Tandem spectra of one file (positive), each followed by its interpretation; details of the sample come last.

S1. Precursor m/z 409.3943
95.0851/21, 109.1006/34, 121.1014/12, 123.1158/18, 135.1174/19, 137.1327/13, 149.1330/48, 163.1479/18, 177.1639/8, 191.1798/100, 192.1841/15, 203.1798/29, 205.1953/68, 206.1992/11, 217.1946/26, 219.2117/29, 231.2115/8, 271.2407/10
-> Unassigned. Elutes at 15.9 min.

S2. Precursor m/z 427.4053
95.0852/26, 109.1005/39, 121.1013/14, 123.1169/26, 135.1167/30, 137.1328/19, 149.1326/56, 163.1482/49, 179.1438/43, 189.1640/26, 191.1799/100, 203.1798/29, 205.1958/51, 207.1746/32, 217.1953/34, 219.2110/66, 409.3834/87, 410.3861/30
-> No confident match or formula. Elutes at 16.1 min.

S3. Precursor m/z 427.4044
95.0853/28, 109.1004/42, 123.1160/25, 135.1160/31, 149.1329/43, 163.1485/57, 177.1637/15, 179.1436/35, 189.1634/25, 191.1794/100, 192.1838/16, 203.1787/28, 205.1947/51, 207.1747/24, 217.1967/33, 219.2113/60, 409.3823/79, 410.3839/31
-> Unassigned. Elutes at 16.0 min.

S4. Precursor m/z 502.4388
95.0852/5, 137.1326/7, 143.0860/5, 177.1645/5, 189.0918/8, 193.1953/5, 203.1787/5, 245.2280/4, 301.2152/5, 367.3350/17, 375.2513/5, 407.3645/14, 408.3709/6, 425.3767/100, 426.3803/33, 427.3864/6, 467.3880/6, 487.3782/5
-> Tentative formulas, best first: C31H56N3O2+ 0.11. Elutes at 16.1 min.

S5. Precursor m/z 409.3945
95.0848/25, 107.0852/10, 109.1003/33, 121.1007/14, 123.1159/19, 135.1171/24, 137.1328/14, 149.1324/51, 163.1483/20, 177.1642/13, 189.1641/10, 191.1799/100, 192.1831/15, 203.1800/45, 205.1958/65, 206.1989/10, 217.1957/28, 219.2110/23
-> No annotation. Elutes at 15.8 min.

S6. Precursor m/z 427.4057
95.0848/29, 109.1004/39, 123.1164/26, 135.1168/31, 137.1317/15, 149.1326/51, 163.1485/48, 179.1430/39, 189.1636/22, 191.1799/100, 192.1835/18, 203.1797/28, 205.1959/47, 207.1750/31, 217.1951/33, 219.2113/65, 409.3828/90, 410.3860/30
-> No annotation. Elutes at 16.1 min.

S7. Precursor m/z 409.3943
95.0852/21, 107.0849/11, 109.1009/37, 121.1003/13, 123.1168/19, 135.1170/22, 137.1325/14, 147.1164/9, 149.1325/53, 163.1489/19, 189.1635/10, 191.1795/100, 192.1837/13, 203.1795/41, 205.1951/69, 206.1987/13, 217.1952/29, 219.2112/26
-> Unassigned. Elutes at 15.9 min.

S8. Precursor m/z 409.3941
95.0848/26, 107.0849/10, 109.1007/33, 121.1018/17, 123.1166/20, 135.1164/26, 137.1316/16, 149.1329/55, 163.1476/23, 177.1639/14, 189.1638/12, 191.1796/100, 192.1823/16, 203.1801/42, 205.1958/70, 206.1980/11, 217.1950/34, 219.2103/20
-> Not annotated. Elutes at 15.8 min.

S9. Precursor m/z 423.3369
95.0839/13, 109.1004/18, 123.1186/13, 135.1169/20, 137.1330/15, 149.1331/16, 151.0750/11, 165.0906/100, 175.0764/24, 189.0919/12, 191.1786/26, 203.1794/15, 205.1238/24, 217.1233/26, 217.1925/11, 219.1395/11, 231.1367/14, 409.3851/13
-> No confident match or formula. Elutes at 16.1 min.

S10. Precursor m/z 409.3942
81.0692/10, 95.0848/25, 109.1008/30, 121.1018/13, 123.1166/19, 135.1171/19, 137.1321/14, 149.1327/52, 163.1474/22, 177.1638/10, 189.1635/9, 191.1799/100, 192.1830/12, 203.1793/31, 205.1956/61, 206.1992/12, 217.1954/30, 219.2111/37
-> No confident match or formula. Elutes at 16.0 min.

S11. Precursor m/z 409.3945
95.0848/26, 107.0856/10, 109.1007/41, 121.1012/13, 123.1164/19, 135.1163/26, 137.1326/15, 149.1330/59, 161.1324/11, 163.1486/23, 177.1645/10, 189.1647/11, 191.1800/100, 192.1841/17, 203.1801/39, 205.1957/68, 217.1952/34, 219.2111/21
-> Not annotated. Elutes at 15.8 min.

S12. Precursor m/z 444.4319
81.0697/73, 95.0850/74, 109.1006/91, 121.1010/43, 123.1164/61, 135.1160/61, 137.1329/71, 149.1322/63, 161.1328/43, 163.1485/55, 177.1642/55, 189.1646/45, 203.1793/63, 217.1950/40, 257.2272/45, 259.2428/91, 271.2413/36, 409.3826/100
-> No annotation. Elutes at 15.8 min.

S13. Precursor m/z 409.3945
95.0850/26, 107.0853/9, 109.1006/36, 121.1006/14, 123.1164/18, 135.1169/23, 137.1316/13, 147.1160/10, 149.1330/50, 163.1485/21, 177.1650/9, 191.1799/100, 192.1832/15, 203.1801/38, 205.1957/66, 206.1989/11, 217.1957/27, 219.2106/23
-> Unknown. Elutes at 15.8 min.

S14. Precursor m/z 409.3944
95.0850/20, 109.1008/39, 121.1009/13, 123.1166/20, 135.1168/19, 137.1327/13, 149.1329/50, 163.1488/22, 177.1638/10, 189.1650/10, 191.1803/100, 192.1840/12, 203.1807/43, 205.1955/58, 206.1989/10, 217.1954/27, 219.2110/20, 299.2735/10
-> No confident match or formula. Elutes at 15.8 min.

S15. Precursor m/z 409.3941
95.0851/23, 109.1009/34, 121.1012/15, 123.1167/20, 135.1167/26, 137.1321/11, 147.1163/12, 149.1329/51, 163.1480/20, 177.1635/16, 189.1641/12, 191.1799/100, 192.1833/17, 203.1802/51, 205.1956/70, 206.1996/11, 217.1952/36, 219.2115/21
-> Unassigned. Elutes at 15.7 min.

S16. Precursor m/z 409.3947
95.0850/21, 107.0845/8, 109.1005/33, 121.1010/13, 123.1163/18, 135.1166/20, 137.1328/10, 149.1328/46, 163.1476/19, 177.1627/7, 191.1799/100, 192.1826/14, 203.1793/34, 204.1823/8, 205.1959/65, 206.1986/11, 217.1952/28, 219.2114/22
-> Not annotated. Elutes at 15.9 min.

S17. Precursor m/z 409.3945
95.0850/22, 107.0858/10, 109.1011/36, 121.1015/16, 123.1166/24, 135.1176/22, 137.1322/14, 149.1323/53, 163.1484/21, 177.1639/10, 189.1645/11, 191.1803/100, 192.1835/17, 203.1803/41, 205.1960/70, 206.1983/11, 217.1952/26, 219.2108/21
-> Fragments with one fitting formula: 107.0858 C8H11+. Elutes at 15.8 min.

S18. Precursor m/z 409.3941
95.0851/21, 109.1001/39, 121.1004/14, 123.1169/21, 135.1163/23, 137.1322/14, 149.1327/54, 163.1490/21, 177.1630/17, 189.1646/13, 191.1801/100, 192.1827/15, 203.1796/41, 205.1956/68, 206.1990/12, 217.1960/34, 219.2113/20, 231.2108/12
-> Unknown. Elutes at 15.7 min.

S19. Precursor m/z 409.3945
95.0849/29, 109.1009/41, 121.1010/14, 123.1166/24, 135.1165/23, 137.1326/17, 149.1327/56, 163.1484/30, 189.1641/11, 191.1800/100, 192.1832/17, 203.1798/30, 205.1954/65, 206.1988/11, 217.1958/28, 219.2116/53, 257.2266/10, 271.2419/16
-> No annotation. Elutes at 16.0 min.

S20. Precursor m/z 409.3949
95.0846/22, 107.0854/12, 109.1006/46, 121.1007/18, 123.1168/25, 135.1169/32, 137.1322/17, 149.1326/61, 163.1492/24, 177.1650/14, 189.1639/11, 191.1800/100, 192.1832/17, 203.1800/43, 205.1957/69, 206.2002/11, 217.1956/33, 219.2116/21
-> Not annotated. Elutes at 15.8 min.

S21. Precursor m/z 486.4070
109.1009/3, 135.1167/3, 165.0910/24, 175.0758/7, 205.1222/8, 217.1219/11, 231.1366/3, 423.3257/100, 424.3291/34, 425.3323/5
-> Tentative formulas, best first: C30H52N3O2+ 0.15. Elutes at 16.1 min.

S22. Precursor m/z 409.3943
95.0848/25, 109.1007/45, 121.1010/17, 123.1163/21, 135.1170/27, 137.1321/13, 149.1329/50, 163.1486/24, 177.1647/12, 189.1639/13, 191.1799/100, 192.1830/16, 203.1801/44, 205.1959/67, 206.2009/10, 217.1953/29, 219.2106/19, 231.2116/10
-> Unknown. Elutes at 15.8 min.

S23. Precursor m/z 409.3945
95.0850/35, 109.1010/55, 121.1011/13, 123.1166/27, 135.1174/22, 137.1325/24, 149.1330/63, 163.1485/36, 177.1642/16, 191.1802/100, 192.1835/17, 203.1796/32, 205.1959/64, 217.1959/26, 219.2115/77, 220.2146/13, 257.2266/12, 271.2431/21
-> No confident match or formula. Elutes at 16.1 min.

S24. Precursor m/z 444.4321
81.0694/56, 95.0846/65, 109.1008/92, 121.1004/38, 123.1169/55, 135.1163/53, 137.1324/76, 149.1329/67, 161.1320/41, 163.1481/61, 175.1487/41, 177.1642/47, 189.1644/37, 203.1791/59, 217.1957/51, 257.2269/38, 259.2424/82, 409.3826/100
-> Unknown. Elutes at 15.8 min.

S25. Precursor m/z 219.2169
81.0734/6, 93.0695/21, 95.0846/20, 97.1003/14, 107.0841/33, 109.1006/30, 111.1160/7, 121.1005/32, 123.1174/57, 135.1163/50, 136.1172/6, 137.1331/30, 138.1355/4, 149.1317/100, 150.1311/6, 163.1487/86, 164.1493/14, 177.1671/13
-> Unassigned. Elutes at 16.1 min.

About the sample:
Source: Euphorbia globosa
MS platform: Maxis II q-TOF
Study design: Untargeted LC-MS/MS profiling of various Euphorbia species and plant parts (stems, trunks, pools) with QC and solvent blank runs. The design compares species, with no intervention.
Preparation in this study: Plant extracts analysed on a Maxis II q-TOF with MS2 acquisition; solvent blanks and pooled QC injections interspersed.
Title: Various plant parts
Tags: Euphorbia, LC-MS
